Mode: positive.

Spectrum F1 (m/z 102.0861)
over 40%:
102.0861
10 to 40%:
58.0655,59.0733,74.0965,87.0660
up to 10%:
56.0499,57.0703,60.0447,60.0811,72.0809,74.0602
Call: No confident formula. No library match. It comes off at 1356 s.

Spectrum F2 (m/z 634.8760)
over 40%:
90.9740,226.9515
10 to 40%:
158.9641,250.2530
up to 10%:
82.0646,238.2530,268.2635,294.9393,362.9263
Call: Likely inorganic or metal-containing ion. It comes off at 1356 s.

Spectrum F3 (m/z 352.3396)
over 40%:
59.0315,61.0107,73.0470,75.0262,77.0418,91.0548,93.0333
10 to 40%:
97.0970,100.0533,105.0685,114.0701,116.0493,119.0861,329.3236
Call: Small ions: 116.0493 C8H6N+, 93.0333 C6H5O+. No confident formula. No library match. It comes off at 1354 s.

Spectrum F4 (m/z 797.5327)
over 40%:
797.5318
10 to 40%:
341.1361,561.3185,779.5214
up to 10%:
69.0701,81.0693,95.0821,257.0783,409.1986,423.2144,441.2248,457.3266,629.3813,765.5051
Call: Mass differences fit CH4O to 765.5051. Small ions: 81.0693 C6H9+, 69.0701 C5H9+. No confident formula. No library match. It comes off at 1358 s.

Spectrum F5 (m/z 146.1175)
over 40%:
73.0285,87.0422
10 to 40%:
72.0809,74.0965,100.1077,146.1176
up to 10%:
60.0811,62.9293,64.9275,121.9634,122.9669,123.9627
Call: The ion is C7H16NO2+. It comes off at 1356 s.

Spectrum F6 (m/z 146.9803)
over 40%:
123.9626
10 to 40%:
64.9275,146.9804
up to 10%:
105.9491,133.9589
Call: Reads as magnesium adduct ion (MgC2H4N2O2Cl+). It comes off at 1366 s.

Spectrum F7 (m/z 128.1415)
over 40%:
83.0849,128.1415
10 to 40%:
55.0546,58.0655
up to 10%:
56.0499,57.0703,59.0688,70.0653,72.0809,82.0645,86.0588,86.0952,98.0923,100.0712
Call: Small ions: 83.0849 C6H11+. No confident formula. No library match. It comes off at 1364 s.

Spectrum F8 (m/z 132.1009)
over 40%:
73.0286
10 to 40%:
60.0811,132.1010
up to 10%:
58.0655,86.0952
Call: C6H14NO2+; most likely C6H13NO2 as [M+H]+. No structure assigned. It comes off at 1361 s.
Peak assignments: m/z 60.0811 C3H10N+ loss of C3H4O2 | m/z 73.0286 C3H5O2+ loss of C3H9N | m/z 132.1010 C6H14NO2+ (precursor)

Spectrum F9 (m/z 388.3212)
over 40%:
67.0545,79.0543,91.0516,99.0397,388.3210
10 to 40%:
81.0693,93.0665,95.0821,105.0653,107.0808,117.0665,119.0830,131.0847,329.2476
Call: The ion is C25H42NO2+. Some main peaks are unassigned, so the spectrum may be mixed. It comes off at 1356 s.

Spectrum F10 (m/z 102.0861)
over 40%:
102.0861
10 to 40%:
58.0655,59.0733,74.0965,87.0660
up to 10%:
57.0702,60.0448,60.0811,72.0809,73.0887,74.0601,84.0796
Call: No confident formula. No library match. It comes off at 1363 s.

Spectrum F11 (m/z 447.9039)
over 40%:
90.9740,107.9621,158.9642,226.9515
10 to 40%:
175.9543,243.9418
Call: Likely inorganic or metal-containing ion. It comes off at 1366 s.

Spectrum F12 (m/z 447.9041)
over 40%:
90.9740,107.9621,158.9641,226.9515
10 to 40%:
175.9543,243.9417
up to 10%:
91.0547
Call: Likely inorganic or metal-containing ion. It comes off at 1356 s.

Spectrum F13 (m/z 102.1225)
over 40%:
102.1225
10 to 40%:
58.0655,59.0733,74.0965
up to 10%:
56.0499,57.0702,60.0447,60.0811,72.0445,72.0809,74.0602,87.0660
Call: No confident formula. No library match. It comes off at 1366 s.

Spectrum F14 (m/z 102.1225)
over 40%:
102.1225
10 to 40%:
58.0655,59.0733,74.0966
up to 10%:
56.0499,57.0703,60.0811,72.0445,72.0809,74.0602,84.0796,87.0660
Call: No confident formula. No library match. It comes off at 1361 s.

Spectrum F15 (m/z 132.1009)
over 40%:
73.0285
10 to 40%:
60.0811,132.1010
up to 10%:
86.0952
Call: C6H14NO2+; most likely C6H13NO2 as [M+H]+. No structure assigned. It comes off at 1365 s.
Peak assignments: m/z 60.0811 C3H10N+ loss of C3H4O2 | m/z 73.0285 C3H5O2+ loss of C3H9N | m/z 132.1010 C6H14NO2+ (precursor)

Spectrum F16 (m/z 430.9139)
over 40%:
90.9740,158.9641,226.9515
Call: Reads as salt cluster ion (C6H6O12Na7+). It comes off at 1364 s.

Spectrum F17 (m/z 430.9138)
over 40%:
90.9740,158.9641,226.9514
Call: Reads as salt cluster ion (C6H6O12Na7+). It comes off at 1359 s.

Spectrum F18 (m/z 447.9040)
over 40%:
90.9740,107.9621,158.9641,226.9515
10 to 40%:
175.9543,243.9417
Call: Likely inorganic or metal-containing ion. It comes off at 1361 s.

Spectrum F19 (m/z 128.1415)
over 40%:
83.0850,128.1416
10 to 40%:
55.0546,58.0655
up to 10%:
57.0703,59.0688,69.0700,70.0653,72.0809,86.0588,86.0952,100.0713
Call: Small ions: 83.0850 C6H11+, 72.0809 C4H10N+. No confident formula. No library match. It comes off at 1357 s.

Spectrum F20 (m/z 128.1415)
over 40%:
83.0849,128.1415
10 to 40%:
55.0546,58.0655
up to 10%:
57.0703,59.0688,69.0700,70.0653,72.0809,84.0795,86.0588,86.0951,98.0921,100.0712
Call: Mass differences fit C3H6 to 86.0951. Small ions: 83.0849 C6H11+, 72.0809 C4H10N+, 69.0700 C5H9+. No confident formula. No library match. It comes off at 1353 s.

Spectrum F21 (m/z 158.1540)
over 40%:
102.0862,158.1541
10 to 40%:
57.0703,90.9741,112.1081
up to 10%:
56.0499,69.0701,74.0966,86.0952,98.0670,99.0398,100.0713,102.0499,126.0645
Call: The ion is C9H20NO+. A better scan would help confirm this. It comes off at 1357 s.

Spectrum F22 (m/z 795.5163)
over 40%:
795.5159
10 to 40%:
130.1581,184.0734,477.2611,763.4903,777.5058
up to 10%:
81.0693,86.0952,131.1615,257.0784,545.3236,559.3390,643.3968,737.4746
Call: Small ions: 130.1581 C8H20N+, 81.0693 C6H9+. No confident formula. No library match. It comes off at 1363 s.

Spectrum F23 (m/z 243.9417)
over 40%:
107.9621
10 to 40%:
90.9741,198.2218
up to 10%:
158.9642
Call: Likely inorganic or metal-containing ion. It comes off at 1360 s.

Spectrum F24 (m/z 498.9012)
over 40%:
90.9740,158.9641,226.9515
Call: Reads as salt cluster ion (C7H3O10F6Na6+). It comes off at 1360 s.

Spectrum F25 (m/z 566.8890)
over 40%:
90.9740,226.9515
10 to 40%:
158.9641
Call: Likely inorganic or metal-containing ion. It comes off at 1360 s.

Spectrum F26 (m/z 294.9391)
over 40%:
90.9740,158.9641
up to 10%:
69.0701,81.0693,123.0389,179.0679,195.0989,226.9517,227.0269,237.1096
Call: Likely inorganic or metal-containing ion. It comes off at 1358 s.

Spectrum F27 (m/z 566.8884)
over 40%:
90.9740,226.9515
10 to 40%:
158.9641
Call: Likely inorganic or metal-containing ion. It comes off at 1355 s.

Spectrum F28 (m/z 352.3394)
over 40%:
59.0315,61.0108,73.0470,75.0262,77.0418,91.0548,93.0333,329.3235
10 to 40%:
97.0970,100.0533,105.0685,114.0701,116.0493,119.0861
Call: Small ions: 116.0493 C8H6N+, 93.0333 C6H5O+. No confident formula. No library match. It comes off at 1359 s.

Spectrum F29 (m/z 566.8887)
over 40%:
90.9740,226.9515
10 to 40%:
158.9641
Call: Likely inorganic or metal-containing ion. It comes off at 1366 s.

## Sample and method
Sample origin: Caenorhabditis elegans
MS platform: Q Exactive HF
Genotype: cest-33 mutant
Method: positive ion mode
Material: spent medium (exo-metabolome)
Project: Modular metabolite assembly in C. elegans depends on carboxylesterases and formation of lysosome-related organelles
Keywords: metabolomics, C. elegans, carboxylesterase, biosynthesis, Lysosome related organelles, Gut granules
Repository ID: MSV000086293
